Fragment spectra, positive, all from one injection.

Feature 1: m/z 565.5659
dominant (70-100%): [282.2782 [C18H36NO+], 310.3094 [C20H40NO+]]
minor (10-30%): [309.3256 [C20H41N2+], 281.2946 [C18H37N2+], 327.3362 [C20H43N2O+], 299.3047 [C18H39N2O+], 565.5650 [precursor], 311.3156]
trace (0-10%): [283.2835, 71.0854]
Identity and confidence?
[M+H]+ of C36H72N2O2; probably N-[2-(hexadecanoylamino)ethyl]octadecanamide, CCCCCCCCCCCCCCCCCC(=O)NCCNC(=O)CCCCCCCCCCCCCCC or a near isomer. Likely class: Fatty Acyls. It comes off at 10.1 min.
Possible structures for C36H72N2O2 [M+H]+ (probability): N-[2-(hexadecanoylamino)ethyl]octadecanamide, CCCCCCCCCCCCCCCCCC(=O)NCCNC(=O)CCCCCCCCCCCCCCC, p=73%; other, p=27%

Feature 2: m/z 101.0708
dominant (70-100%): [59.0605 [C2H7N2+]]
minor (10-30%): [101.0708 [precursor]]
trace (0-10%): [60.0445 [C2H6NO+], 56.0497 [C3H6N+], 58.0653 [C3H8N+], 84.0806, 58.0290]
What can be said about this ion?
Ion C4H9N2O+, likely [M+H]+ of C4H8N2O; structure open. It comes off at 10.2 min.

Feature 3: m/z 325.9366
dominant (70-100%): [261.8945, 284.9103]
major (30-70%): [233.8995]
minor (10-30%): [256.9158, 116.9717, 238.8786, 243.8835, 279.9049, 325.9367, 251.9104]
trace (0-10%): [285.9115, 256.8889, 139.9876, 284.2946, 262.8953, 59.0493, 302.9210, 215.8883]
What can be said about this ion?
Reads as inorganic or metal-containing ion. It comes off at 10.2 min.

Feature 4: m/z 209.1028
dominant (70-100%): [169.0493, 163.0977 [C8H11N4+]]
major (30-70%): [150.1023 [C8H12N3+], 164.0816 [C8H10N3O+], 141.0544, 117.9593]
minor (10-30%): [167.0925 [C7H11N4O+], 177.0546, 209.1030 [precursor], 125.0821 [C5H9N4+], 122.0712 [C6H8N3+], 81.0699 [C6H9+], 166.1088, 97.0761 [C5H9N2+], 95.0854 [C7H11+], 138.1022 [C7H12N3+], 124.0870 [C6H10N3+], 111.0915 [C6H11N2+]]
Identity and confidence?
Tentative composition C9H13N4O2+. A better scan would help confirm this. It comes off at 10.2 min.

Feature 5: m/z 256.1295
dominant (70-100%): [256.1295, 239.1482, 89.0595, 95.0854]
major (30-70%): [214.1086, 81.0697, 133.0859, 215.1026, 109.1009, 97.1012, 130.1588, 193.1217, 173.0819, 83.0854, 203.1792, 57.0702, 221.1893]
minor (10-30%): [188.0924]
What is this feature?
Fragments with one fitting formula: 173.0819 C9H9N4+, 133.0859 C6H13O3+, 130.1588 C8H20N+, 109.1009 C8H13+, 97.1012 C7H13+, 95.0854 C7H11+, 89.0595 C4H9O2+, 83.0854 C6H11+, 81.0697 C6H9+, 57.0702 C4H9+. Possible markers: 133.0859 (polyethylene glycol unit), 89.0595 (polyethylene glycol unit). No confident formula. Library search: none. It comes off at 10.2 min.

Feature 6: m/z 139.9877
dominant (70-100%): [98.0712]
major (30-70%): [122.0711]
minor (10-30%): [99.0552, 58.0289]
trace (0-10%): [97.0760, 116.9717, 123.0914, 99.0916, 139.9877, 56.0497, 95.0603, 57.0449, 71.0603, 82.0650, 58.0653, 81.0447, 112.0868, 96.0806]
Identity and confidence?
No confident formula. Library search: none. It comes off at 10.3 min.

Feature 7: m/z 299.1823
dominant (70-100%): [299.1820 [precursor]]
minor (10-30%): [87.0438 [C4H7O2+]]
trace (0-10%): [89.0598 [C4H9O2+], 95.0853 [C7H11+], 253.1769 [C13H26NaO3+], 133.0859 [C6H13O3+], 81.0698 [C6H9+], 257.2654, 83.0852 [C6H11+], 283.1729, 199.0731, 110.0709, 57.0701 [C4H9+], 111.0799 [C7H11O+], 55.0547 [C4H7+], 107.0853 [C8H11+], 175.0972 [C8H15O4+], 71.0490 [C4H7O+]]
What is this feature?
Ion C14H28NaO5+, likely [M+Na]+ of C14H28O5; structure open. Another ion of the same compound would help confirm this. It comes off at 10.3 min.

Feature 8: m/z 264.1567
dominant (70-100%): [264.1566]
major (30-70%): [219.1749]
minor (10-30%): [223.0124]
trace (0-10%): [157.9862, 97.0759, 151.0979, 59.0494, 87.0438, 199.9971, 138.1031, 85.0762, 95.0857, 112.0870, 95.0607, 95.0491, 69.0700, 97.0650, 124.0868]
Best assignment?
Fragments with one fitting formula: 151.0979 C7H11N4+, 112.0870 C5H10N3+, 97.0759 C5H9N2+, 97.0650 C6H9O+, 95.0857 C7H11+, 95.0491 C6H7O+, 87.0438 C4H7O2+, 85.0762 C4H9N2+, 69.0700 C5H9+, 59.0494 C3H7O+. No confident formula. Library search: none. It comes off at 10.3 min.

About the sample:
Source given for the study: built environment
MS platform: Q Exactive
Sample metadata: surface location: building_door_handle; setting: office building; material: metal surface swab; extract: 50% ethanol; method: C18 positive ESI Q Exactive Plus
Project: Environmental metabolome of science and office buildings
